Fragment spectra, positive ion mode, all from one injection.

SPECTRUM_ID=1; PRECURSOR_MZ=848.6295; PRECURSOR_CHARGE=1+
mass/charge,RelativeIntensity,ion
97.065,55,C6H9O+
99.080,121,C6H11O+
101.096,44,C6H13O+
105.070,184,C8H9+
115.075,381,C6H11O2+
117.091,1000,C6H13O2+
121.064,33,
131.085,30,
133.086,109,C6H13O3+
147.080,53,C10H11O+
157.122,91,C9H17O2+
159.137,37,
175.133,269,C9H19O3+
225.126,58,C16H17O+
233.174,53,C12H25O4+
//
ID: Likely CC(O)COC(C)COC(C)COC(C)COC(C)COC(C)COC(C)COC(C)COC(C)COC(C)COC(C)COC(C)COC(C)COC(C)CO (C42H86O15, [M+NH4]+). Class: Organooxygen compounds. Confidence 0.73. Retention 12.7 min.
Candidates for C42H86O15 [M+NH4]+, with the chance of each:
CC(O)COC(C)COC(C)COC(C)COC(C)COC(C)COC(C)COC(C)COC(C)COC(C)COC(C)COC(C)COC(C)COC(C)CO 73%
OCCCOCCCOCCCOCCCOCCCOCCCOCCCOCCCOCCCOCCCOCCCOCCCOCCCOCCCO 5%
not listed 22%

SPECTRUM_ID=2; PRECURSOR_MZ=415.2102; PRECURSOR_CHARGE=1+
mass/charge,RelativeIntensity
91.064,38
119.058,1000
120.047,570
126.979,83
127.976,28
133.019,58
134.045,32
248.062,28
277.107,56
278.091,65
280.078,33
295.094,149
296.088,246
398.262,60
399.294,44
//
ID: Tentative composition C24H31O6+. Another ion of the same compound would help confirm this. Much of the strong signal is not assigned to this ion. Retention 12.8 min.

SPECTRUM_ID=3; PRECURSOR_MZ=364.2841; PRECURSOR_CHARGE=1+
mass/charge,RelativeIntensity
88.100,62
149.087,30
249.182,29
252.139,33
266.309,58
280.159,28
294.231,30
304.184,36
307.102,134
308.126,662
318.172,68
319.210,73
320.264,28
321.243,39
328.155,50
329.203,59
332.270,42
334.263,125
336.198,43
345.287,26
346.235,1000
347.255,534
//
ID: Tentative composition C22H38NO3+. Much of the strong signal is not assigned to this ion. Retention 12.7 min.

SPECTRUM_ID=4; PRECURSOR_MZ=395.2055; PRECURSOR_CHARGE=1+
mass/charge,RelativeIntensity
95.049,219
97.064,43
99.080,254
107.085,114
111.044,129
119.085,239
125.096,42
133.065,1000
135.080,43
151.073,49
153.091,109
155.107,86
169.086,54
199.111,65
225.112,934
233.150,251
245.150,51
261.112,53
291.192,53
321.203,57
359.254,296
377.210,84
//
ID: Fragments with one fitting formula: 155.107 C9H15O2+, 119.085 C9H11+, 107.085 C8H11+, 99.080 C6H11O+, 95.049 C6H7O+. Formula: undetermined. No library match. Retention 12.2 min.

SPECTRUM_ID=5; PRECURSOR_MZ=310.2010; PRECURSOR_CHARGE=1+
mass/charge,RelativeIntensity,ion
97.046,54,
98.021,27,
235.081,42,
237.081,28,
255.096,64,
265.154,112,
266.150,1000,C15H22O4+•
267.014,23,
275.218,27,
293.159,299,
294.130,191,
//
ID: Ion formula C17H28NO4+; adduct and structure open. This scan alone may not settle the call. Confidence 0.95. Retention 12.7 min.

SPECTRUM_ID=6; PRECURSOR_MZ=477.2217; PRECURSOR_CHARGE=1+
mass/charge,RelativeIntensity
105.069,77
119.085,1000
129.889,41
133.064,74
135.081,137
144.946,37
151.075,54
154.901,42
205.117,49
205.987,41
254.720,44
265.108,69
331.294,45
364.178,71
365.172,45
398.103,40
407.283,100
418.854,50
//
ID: Fragments with one fitting formula: 135.081 C9H11O+, 119.085 C9H11+, 105.069 C8H9+. Formula candidates: C24H33N2O8+ (57% of fragment height). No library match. Retention 12.4 min.

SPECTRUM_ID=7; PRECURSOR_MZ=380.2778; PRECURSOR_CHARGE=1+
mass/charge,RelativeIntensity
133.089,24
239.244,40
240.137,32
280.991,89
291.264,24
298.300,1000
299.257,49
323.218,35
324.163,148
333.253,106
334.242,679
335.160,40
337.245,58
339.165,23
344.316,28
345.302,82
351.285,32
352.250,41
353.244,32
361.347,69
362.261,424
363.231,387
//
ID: Tentative composition C22H38NO4+. This scan alone may not settle the call. Much of the strong signal is not assigned to this ion. Retention 13.2 min.

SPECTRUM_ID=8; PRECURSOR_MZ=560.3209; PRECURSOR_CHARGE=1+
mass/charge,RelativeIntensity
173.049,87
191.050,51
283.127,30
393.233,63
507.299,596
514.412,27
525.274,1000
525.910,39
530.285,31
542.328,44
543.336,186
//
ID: Tentative composition C31H46NO8+. This scan alone may not settle the call. Retention 12.5 min.

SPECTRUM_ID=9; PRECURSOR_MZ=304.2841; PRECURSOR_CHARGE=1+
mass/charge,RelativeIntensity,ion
118.086,20,C5H12NO2+
122.081,224,C4H12NO3+
191.070,20,
192.074,5,
247.133,17,
248.137,7,
256.263,72,C16H34NO+ (loss of CH4O2)
286.274,18,C17H36NO2+ (loss of H2O)
304.285,1000,C17H38NO3+ (precursor)
//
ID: Tentatively N,N-bis(2-hydroxyethyl)tridecan-1-amine oxide, CCCCCCCCCCCCC[N+]([O-])(CCO)CCO or a related isomer (C17H37NO3, [M+H]+). Class: Organonitrogen compounds. Confidence 0.68. Retention 12.6 min.
Candidates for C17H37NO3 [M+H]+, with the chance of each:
N,N-bis(2-hydroxyethyl)tridecan-1-amine oxide, CCCCCCCCCCCCC[N+]([O-])(CCO)CCO 68%
not listed 32%

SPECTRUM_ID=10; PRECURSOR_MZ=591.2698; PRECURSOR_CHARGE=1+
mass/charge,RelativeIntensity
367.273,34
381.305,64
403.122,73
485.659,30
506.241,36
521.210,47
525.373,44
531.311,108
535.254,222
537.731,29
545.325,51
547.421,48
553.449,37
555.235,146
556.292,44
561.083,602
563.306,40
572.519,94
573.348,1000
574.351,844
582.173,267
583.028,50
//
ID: Tentative composition C36H40NaO6+. Another ion of the same compound would help confirm this. Retention 12.8 min.

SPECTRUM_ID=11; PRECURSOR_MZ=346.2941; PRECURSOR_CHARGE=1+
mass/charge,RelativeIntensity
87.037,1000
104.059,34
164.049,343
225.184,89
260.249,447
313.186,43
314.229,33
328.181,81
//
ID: Ion formula C19H40NO4+; adduct and structure open. This scan alone may not settle the call. Much of the strong signal is not assigned to this ion. Retention 13.2 min.

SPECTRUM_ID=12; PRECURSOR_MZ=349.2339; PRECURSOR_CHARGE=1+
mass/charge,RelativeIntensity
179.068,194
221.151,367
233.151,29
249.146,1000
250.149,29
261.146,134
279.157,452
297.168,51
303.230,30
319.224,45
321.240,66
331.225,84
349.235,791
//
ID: Formula candidates: C19H34NaO4+ (90% of fragment height). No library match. Retention 12.3 min.

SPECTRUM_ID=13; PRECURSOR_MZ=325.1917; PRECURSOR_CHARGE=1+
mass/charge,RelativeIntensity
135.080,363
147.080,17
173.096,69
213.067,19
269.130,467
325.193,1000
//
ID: Mass differences fit C4H8 to 269.130. Formula candidates: C18H30O3P+ (96% of fragment height); C19H30ClO2+ (96% of fragment height). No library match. Retention 12.9 min.

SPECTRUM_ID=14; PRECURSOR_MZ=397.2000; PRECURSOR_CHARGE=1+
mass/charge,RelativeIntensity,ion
97.050,45,
110.990,30,
119.038,1000,
133.003,172,
151.018,25,
199.050,29,
229.059,37,
247.092,215,C18H12F+
263.076,186,
271.109,27,
277.058,53,
298.266,30,
299.258,23,
341.115,24,
351.175,38,
361.162,37,
379.170,208,C22H22FN3O2+•
380.237,22,
//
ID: Tentative composition C22H26FN4O2+. This scan alone may not settle the call. Confidence 0.61. Retention 12.2 min.

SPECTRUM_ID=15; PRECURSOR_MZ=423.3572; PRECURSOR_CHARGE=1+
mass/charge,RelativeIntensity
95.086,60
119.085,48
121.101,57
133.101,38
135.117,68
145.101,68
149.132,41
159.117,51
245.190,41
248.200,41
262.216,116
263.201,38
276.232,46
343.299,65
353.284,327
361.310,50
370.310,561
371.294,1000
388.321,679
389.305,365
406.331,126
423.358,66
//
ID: Mass differences fit NH3 to 406.331, H2O + NH3 to 388.321. Formula candidates: C25H47N2O3+ (68% of fragment height). Top candidate: [M+H]+ of C25H46N2O3. Under C25H47N2O3+: fragment formulas: 406.331 C25H44NO3+, 388.321 C25H42NO2+, 370.310 C25H40NO+, 361.310 C24H41O2+, 343.299 C24H39O+, 276.232 C18H30NO+, 262.216 C17H28NO+, 248.200 C16H26NO+, 159.117 C12H15+, 149.132 C11H17+, 145.101 C11H13+, 135.117 C10H15+, 121.101 C9H13+, 119.085 C9H11+, 95.086 C7H11+. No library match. Retention 12.2 min.

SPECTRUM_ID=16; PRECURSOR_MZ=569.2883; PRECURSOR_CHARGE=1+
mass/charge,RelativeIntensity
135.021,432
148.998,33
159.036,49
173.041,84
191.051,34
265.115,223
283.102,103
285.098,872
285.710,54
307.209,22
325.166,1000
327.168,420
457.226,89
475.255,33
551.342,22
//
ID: Tentative composition C36H41O6+. This scan alone may not settle the call. Much of the strong signal is not assigned to this ion. Retention 12.8 min.

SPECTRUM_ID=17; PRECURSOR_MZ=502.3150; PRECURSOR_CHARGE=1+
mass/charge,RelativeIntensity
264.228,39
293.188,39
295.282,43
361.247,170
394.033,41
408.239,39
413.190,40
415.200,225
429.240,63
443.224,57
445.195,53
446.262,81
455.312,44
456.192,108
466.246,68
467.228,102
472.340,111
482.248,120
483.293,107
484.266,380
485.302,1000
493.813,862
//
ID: Tentative composition C29H44NO6+. This scan alone may not settle the call. Much of the strong signal is not assigned to this ion. Retention 12.2 min.

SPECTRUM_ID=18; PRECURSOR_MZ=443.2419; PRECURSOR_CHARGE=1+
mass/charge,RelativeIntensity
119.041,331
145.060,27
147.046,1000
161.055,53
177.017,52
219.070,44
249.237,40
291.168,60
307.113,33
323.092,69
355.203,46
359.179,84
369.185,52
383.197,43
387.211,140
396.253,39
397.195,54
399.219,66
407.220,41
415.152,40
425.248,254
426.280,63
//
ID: Tentative composition C26H35O6+. This scan alone may not settle the call. Much of the strong signal is not assigned to this ion. Retention 12.3 min.

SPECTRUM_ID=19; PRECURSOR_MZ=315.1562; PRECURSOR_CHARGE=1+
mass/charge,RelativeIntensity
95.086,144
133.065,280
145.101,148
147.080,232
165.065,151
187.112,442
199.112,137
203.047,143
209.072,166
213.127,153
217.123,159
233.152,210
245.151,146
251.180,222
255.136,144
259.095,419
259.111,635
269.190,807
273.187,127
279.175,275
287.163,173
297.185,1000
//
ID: Tentative composition C17H24NaO4+. Another ion of the same compound would help confirm this. Retention 12.3 min.

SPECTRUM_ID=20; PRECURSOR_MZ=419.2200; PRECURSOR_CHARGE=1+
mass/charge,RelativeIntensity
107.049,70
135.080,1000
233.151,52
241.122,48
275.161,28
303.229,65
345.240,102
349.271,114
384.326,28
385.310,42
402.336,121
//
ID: Fragments with one fitting formula: 135.080 C9H11O+, 107.049 C7H7O+. Formula: undetermined. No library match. Retention 13.0 min.

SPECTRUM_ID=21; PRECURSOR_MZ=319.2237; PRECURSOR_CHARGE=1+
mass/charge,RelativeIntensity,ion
167.068,37,
179.068,60,C8H12NaO3+
221.151,1000,C12H22NaO2+ (loss of C6H10O)
249.146,365,C13H22NaO3+ (loss of C5H10)
291.229,46,C17H32NaO2+ (loss of CO)
319.224,268,C18H32NaO3+ (precursor)
//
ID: Ion C18H32NaO3+, likely [M+Na]+ of C18H32O3; structure open. This scan alone may not settle the call. Confidence 0.77. Retention 12.4 min.

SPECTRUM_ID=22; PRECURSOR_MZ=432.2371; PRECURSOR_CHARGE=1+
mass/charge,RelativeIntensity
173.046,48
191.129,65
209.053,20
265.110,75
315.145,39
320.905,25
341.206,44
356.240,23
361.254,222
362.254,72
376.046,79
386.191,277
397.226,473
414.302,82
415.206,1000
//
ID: Tentative composition C24H34NO6+. This scan alone may not settle the call. Retention 12.6 min.

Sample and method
Species: Homo sapiens
Instrument: LTQ Orbitrap Velos
Preparation in this study: Lipids extracted from infected cells; LC-MS on LTQ Orbitrap Velos in positive ionization mode.
Time: 36 h post-infection
Strain: 2B4
Method: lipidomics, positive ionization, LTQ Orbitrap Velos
Material: cells
Dose: MOI 5
Treatment: icSARS-CoV infection
Study: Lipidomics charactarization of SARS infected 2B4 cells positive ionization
Tags: proteomics
MassIVE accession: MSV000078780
